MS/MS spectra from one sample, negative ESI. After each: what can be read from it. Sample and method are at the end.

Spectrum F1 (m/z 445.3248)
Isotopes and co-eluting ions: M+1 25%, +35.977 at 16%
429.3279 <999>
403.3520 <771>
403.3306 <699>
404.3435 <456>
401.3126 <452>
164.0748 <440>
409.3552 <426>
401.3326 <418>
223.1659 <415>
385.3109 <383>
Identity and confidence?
Ion formula probably C26H46NaO4-. This ion alone may not settle the call. Some main peaks are unassigned, so the spectrum may be mixed. Elutes at 598 s. Collision energy 33.

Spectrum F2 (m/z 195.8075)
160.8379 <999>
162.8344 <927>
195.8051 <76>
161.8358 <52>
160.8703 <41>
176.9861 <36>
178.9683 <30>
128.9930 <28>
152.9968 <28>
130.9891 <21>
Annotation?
Reads as inorganic or metal-containing ion. Elutes at 713 s. Collision energy 13.2.

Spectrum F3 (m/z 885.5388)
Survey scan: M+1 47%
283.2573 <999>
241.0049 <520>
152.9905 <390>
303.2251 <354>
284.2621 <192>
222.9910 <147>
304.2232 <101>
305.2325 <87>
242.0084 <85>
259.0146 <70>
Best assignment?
Composition C47H82O13P-; not identified further. Elutes at 669 s. Collision energy 68.

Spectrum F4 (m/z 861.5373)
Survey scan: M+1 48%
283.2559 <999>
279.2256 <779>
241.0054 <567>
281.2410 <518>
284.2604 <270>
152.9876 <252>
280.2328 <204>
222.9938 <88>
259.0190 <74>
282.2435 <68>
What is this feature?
Ion formula probably C45H82O13P-. Elutes at 688 s. Collision energy 66.

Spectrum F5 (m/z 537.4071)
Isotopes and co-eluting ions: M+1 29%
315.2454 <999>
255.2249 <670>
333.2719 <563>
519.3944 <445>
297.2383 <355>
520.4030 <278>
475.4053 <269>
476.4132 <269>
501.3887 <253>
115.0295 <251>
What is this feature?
Precursor loses H2O to 519.3944. Elutes at 593 s. Collision energy 41.

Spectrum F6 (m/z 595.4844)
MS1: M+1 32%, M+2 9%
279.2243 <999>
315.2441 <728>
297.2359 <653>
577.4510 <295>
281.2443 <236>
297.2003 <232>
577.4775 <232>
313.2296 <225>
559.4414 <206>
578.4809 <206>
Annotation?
Possibly a dimer of the ion at 297.2359. Elutes at 632 s. Collision energy 45.

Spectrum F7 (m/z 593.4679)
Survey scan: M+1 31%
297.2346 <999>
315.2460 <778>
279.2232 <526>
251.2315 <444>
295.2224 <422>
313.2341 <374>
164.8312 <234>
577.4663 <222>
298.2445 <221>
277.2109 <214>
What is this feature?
Not annotated. Elutes at 638 s. Collision energy 45.

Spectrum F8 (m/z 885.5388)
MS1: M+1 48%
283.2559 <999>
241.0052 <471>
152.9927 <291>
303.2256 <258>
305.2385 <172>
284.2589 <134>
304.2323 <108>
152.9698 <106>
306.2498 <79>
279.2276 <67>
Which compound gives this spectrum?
Composition C47H82O13P-; not identified further. Elutes at 695 s. Collision energy 68.

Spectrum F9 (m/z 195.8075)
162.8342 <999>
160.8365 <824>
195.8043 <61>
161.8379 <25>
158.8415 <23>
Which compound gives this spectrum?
Reads as inorganic or metal-containing ion. Elutes at 642 s. Collision energy 13.2.

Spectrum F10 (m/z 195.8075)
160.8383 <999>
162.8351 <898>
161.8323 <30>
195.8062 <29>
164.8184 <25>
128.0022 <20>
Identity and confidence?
Reads as inorganic or metal-containing ion. Elutes at 599 s. Collision energy 13.2.

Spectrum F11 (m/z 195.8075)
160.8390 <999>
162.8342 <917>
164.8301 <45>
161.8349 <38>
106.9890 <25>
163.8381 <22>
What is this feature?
Reads as inorganic or metal-containing ion. Elutes at 590 s. Collision energy 13.2.

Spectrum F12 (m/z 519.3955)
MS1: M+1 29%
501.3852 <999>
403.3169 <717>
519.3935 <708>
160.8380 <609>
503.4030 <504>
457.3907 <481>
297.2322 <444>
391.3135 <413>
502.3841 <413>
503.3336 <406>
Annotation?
Precursor loses H2O to 501.3852. Elutes at 610 s. Collision energy 39.

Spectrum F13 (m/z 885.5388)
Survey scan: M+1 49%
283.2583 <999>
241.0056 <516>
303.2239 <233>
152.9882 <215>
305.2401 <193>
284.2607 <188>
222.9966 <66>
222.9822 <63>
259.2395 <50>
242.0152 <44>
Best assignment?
Composition C47H82O13P-; not identified further. Elutes at 687 s. Collision energy 68.

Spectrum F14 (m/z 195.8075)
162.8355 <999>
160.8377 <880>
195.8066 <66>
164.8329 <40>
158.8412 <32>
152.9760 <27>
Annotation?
Reads as inorganic or metal-containing ion. Elutes at 748 s. Collision energy 13.2.

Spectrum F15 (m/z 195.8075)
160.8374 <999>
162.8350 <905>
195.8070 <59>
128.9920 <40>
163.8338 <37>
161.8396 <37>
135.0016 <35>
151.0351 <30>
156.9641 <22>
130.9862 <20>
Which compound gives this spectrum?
Reads as inorganic or metal-containing ion. Elutes at 723 s. Collision energy 13.2.

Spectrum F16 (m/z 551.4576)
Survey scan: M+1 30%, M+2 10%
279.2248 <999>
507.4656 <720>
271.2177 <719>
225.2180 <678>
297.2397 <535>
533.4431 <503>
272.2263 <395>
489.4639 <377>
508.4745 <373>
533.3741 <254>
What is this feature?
Precursor loses CO2 to 507.4656. Elutes at 642 s. Collision energy 42.

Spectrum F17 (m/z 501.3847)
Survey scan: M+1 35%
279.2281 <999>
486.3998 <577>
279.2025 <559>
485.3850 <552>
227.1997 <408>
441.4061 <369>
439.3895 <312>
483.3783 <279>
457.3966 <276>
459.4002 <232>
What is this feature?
Precursor loses CO2 to 457.3966. Elutes at 629 s. Collision energy 38.

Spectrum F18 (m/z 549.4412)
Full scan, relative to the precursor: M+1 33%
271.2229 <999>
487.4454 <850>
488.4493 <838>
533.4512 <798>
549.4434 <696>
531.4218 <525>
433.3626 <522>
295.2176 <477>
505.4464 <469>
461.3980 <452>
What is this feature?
Not annotated. Elutes at 623 s. Collision energy 41.

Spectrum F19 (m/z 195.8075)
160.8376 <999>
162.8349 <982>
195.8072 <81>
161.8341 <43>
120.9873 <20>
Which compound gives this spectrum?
Reads as inorganic or metal-containing ion. Elutes at 758 s. Collision energy 13.2.

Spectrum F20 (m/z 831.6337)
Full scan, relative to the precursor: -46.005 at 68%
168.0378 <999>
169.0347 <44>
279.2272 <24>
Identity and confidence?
Ion formula probably C49H88N2O6P-. Elutes at 734 s. Collision energy 64.

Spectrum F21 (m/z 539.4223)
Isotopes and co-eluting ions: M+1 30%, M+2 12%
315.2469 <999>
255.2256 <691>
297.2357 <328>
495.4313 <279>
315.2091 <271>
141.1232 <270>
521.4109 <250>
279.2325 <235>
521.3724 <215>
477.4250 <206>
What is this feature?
Precursor loses H2O to 521.4109, CO2 to 495.4313. Elutes at 615 s. Collision energy 41.

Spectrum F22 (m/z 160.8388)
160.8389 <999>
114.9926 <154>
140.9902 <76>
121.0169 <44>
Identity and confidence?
Reads as inorganic or metal-containing ion. A better scan would help confirm this. Elutes at 761 s. Collision energy 10.4.

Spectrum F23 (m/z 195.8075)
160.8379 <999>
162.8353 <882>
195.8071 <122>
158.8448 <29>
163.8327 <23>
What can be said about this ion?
Reads as inorganic or metal-containing ion. Elutes at 622 s. Collision energy 13.2.

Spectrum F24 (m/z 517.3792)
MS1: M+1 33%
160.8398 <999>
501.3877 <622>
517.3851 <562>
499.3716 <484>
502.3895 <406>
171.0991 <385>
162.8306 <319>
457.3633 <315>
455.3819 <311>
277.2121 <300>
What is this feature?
No annotation. Elutes at 603 s. Collision energy 39.

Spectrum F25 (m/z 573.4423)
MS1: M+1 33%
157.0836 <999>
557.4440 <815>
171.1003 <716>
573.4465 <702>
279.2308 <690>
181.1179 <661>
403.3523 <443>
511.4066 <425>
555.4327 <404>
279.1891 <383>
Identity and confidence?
Precursor loses H2O to 555.4327. Elutes at 619 s. Collision energy 43.

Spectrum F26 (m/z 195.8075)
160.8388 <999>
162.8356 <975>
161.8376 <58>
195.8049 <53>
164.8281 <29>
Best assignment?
Reads as inorganic or metal-containing ion. Elutes at 614 s. Collision energy 13.2.

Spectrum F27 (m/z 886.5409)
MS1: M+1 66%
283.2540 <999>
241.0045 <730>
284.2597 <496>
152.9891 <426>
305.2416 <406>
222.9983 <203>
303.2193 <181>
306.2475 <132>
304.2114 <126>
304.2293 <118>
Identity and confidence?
Probably PI 38:4, C47H83O13P, as [M-H]-. The selected precursor is its M+1 isotope peak. Elutes at 693 s. Collision energy 68.

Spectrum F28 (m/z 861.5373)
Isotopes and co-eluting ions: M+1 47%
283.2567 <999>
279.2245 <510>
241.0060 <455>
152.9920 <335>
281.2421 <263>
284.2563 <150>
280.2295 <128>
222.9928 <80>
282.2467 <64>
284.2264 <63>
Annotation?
Ion formula probably C45H82O13P-. Elutes at 679 s. Collision energy 66.

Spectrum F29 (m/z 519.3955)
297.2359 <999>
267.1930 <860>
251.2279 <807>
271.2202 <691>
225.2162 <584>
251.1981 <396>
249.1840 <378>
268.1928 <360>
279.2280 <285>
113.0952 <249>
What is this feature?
Unknown. Elutes at 630 s. Collision energy 39.

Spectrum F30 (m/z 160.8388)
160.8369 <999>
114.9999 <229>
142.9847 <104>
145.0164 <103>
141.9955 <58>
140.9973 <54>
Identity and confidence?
Reads as inorganic or metal-containing ion. A better scan would help confirm this. Elutes at 750 s. Collision energy 10.4.

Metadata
Species: Homo sapiens
Acquired on: Agilent 6550 QTOF
Method: RPLC negative mode
Clinical group: unexplained infertility
Material: follicular fluid
Sample: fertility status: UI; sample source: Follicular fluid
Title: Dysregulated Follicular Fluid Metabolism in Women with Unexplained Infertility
